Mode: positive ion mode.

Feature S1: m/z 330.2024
strong (>30%): 86.0967 [C5H12N+] 128.1077 [C7H14NO+]
medium (5-30%): 69.0700 [C5H9+] 70.0655 [C4H8N+] 72.0809 [C4H10N+] 74.0602 [C3H8NO+] 84.0812 [C5H10N+] 100.1128 [C6H14N+] 118.0867 [C5H12NO2+] 129.1026 [C6H13N2O+] 132.0802 [C9H10N+] 139.1238 178.1161 185.1295 195.1144 198.1332 201.1235 [C9H17N2O3+] 217.1212 [C14H17O2+]
weak (<5%): 81.0444 [C4H5N2+] 194.9795
Assignment: Likely formula C15H27N3O5 ([M+H]+, ion C15H28N3O5+). Estimated probability 0.86. Elutes at 3.6 min.

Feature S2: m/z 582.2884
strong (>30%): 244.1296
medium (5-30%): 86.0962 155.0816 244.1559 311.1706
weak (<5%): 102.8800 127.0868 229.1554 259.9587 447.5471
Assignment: Low-mass fragments fit 155.0816 C7H11N2O2+, 86.0962 C5H12N+. Commonly read as 86.0962 (leucine or isoleucine immonium), though other structures fit. Elutes at 3.6 min.

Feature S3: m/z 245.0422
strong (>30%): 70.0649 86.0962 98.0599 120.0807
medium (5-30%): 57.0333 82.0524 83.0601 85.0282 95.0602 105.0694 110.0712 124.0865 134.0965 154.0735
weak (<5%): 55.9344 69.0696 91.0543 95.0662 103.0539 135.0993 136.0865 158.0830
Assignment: Low-mass fragments fit 124.0865 C6H10N3+, 110.0712 C5H8N3+, 105.0694 C8H9+, 98.0599 C5H8NO+, 95.0602 C5H7N2+, 85.0282 C4H5O2+, 83.0601 C4H7N2+, 70.0649 C4H8N+, 57.0333 C3H5O+. Commonly read as 70.0649 (proline immonium), though other structures fit. Ranked ion formulas (unconfirmed): C9H13N2O2S2+, score 0.16. Elutes at 3.6 min.

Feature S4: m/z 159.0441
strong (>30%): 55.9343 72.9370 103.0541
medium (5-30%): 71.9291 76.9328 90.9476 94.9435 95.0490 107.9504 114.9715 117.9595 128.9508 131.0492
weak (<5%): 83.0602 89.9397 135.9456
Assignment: Likely formula C10H6O2 ([M+H]+, ion C10H7O2+). Much of the strong signal is not assigned to this ion. Elutes at 3.6 min.

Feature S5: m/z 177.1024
strong (>30%): 55.9342 149.1073 [C9H13N2+ (CO lost)]
medium (5-30%): 56.9647 72.9368 80.0492 [C5H6N+ (C5H7NO lost)] 107.0601 [C6H7N2+ (C4H6O lost)] 128.9506 139.0864 [C7H11N2O+ (C3H2 lost)] 177.1024 [C10H13N2O+ precursor]
weak (<5%): 53.0384 90.9473 96.9607 114.9715 121.0757 [C7H9N2+ (C3H4O lost)]
Assignment: Ion formula probably C10H13N2O+. Estimated probability 0.73. Elutes at 3.6 min.

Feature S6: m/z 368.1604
strong (>30%): 136.0756 [C8H10NO+] 188.0706 [C11H10NO2+]
medium (5-30%): 119.0490 [C8H7O+] 146.0600 [C9H8NO+] 205.0973 [C11H13N2O2+]
weak (<5%): 91.0540 [C7H7+] 159.0917
Assignment: Likely YW dipeptide, NC(Cc1ccc(O)cc1)C(=O)NC(Cc1c[nH]c2ccccc12)C(=O)O or a close isomer (C20H21N3O4, [M+H]+). Estimated probability 0.75. Elutes at 3.7 min.
Possible structures for C20H21N3O4 [M+H]+ (probability): YW dipeptide, NC(Cc1ccc(O)cc1)C(=O)NC(Cc1c[nH]c2ccccc12)C(=O)O 75%; none of these 25%

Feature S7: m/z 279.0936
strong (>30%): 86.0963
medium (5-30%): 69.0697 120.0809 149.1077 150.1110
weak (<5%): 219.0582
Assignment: Low-mass fragments fit 120.0809 C8H10N+, 86.0963 C5H12N+, 69.0697 C5H9+. Commonly read as 86.0963 (leucine or isoleucine immonium), though other structures fit. Ranked ion formulas (unconfirmed): C8H15N4O7+, score 0.20. Elutes at 3.7 min.

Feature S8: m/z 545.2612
strong (>30%): 136.0756 [C8H10NO+] 173.1287 [C8H17N2O2+]
medium (5-30%): 182.0803 [C9H12NO3+] 201.1230 [C9H17N2O3+] 215.1378 [C10H19N2O3+] 285.1768 [C9H25N4O6+] 331.2049 [C24H27O+] 345.1433 [C18H21N2O5+]
Assignment: [M+H]+ of C27H36N4O8; a weak lead is CCC(C)C(N)C(=O)NC(Cc1ccc(O)cc1)C(=O)NC(CO)C(=O)NC(Cc1ccc(O)cc1)C(=O)O or something close to it. Class: Polypeptides. Estimated probability 0.52. Elutes at 3.7 min.

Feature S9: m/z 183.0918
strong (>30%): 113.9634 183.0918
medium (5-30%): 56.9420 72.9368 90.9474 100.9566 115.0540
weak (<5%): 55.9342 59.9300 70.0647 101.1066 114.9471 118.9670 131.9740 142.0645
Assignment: Ion formula probably C12H11N2+. This spectrum alone may not be enough to confirm it. Elutes at 3.7 min.

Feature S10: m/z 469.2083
strong (>30%): 130.0650 [C9H8N+] 159.0916 [C10H11N2+]
medium (5-30%): 70.0648 [C4H8N+] 74.0597 [C3H8NO+] 132.0806 [C9H10N+] 136.0755 [C8H10NO+] 144.0807 [C10H10N+] 165.0547 [C9H9O3+] 170.0602 [C11H8NO+] 170.0965 [C12H12N+] 182.0813 [C9H12NO3+] 187.0868 [C11H11N2O+] 197.1073 [C13H13N2+] 198.0912 [C13H12NO+] 199.0867 [C12H11N2O+] 213.1236 [C10H17N2O3+] 215.1183 [C13H15N2O+] 216.1135 [C12H14N3O+] 227.0817 [C13H11N2O2+] 242.1291 [C14H16N3O+] 243.1132 [C14H15N2O2+] 253.0969 [C15H13N2O2+] 260.1396 [C14H18N3O2+] 271.1083 [C15H15N2O3+] 283.1298 288.1350 [C17H20O4+•] 293.1142
weak (<5%): 86.0960 171.0917 188.1077 226.0872
Assignment: Likely CC(O)C(NC(=O)C(N)Cc1c[nH]c2ccccc12)C(=O)NC(Cc1ccc(O)cc1)C(=O)O or a close isomer (C24H28N4O6, [M+H]+). Estimated probability 0.75. Elutes at 3.8 min.
Possible structures for C24H28N4O6 [M+H]+ (probability): CC(O)C(NC(=O)C(N)Cc1c[nH]c2ccccc12)C(=O)NC(Cc1ccc(O)cc1)C(=O)O 75%; none of these 25%

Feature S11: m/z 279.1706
strong (>30%): 86.0962 [C5H12N+]
medium (5-30%): 69.0697 [C5H9+] 120.0807 [C8H10N+] 150.1107
weak (<5%): 149.1075 219.0574
Assignment: Likely H-Leu-Phe-OH, CC(C)CC(N)C(=O)NC(Cc1ccccc1)C(=O)O or a close isomer (C15H22N2O3, [M+H]+). Estimated probability 0.72. Elutes at 3.8 min.
Possible structures for C15H22N2O3 [M+H]+ (probability): H-Leu-Phe-OH, CC(C)CC(N)C(=O)NC(Cc1ccccc1)C(=O)O 38%; H-Ile-Phe, CCC(C)C(N)C(=O)NC(Cc1ccccc1)C(=O)O 6%; none of these 56%

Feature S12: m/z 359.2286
strong (>30%): 86.0962 [C5H12N+] 200.1394 [C9H18N3O2+]
medium (5-30%): 70.0649 [C4H8N+] 87.0554 [C3H7N2O+] 132.1019 [C6H14NO2+] 138.0907 [C8H12NO+] 141.1023 [C7H13N2O+] 155.1174 [C8H15N2O+] 183.1130 [C9H15N2O2+]
weak (<5%): 184.8901 228.1354
Assignment: [M+H]+ of C16H30N4O5; a weak lead is Asn-Ile-Leu, CCC(C)C(NC(=O)C(N)CC(N)=O)C(=O)NC(CC(C)C)C(=O)O or something close to it. Estimated probability 0.52. Elutes at 3.8 min.

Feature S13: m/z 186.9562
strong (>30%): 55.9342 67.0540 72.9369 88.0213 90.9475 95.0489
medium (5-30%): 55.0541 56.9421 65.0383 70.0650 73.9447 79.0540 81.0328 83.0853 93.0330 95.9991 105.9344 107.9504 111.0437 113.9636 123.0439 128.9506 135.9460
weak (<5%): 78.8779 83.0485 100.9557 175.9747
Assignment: Reads as inorganic or metal-containing ion. Estimated probability 0.80. Elutes at 3.8 min.

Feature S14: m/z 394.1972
strong (>30%): 120.0806 [C8H10N+]
medium (5-30%): 72.0805 [C4H10N+] 84.0442 [C4H6NO+] 86.0961 [C5H12N+] 102.0548 [C4H8NO2+] 136.0758 [C8H10NO+] 183.1128 [C9H15N2O2+] 186.0913 [C12H12NO+] 229.1185 [C10H17N2O4+] 249.1236 [C13H17N2O3+] 249.1597 [C14H21N2O2+] 277.1197
weak (<5%): 70.0650 [C4H8N+]
Assignment: [M+H]+ of C19H27N3O6; a weak lead is Glu-Phe-Val, CC(C)C(NC(=O)C(Cc1ccccc1)NC(=O)C(N)CCC(=O)O)C(=O)O or something close to it. Estimated probability 0.52. Elutes at 3.8 min.
Possible structures for C19H27N3O6 [M+H]+ (probability): Phe-Glu-Val, CC(C)C(NC(=O)C(CCC(=O)O)NC(=O)C(N)Cc1ccccc1)C(=O)O 24%; Glu-Phe-Val, CC(C)C(NC(=O)C(Cc1ccccc1)NC(=O)C(N)CCC(=O)O)C(=O)O 8%; none of these 68%

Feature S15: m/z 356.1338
strong (>30%): 84.0446 [C4H6NO+] 86.0968 [C5H12N+] 156.0665 209.0824 [C14H11NO+•]
medium (5-30%): 70.0653 [C4H8N+] 75.0885 98.0610 102.0551 [C4H8NO2+] 113.0602 [C6H9O2+] 128.0712 [C6H10NO2+] 130.0504 [C5H8NO3+] 132.1026 [C6H14NO2+] 155.0712 174.0769 197.1292 198.2133 208.0986 229.7452 268.7863 310.1327
Assignment: Likely formula C16H21NO8 ([M+H]+, ion C16H22NO8+). Class: Carboxylic acids and derivatives. A better scan would help confirm this. Estimated probability 0.92. Elutes at 3.8 min.

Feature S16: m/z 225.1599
strong (>30%): 111.0915 [C6H11N2+] 225.1599 [C12H21N2O2+ precursor]
medium (5-30%): 55.0541 [C4H7+] 70.0649 [C4H8N+] 81.0697 [C6H9+] 83.0852 [C6H11+] 84.0442 [C4H6NO+] 86.0597 [C4H8NO+] 86.0964 [C5H12N+] 91.0540 [C7H7+] 110.0836
weak (<5%): 68.0491 [C4H6N+]
Assignment: Ion formula probably C12H21N2O2+. This spectrum alone may not be enough to confirm it. Estimated probability 0.84. Elutes at 3.8 min.

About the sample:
Organism: Amycolatopsis japonicum
Instrument: Orbitrap ID-X
Preparation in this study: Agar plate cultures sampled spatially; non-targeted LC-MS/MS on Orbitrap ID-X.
Setting: agar plate
Project: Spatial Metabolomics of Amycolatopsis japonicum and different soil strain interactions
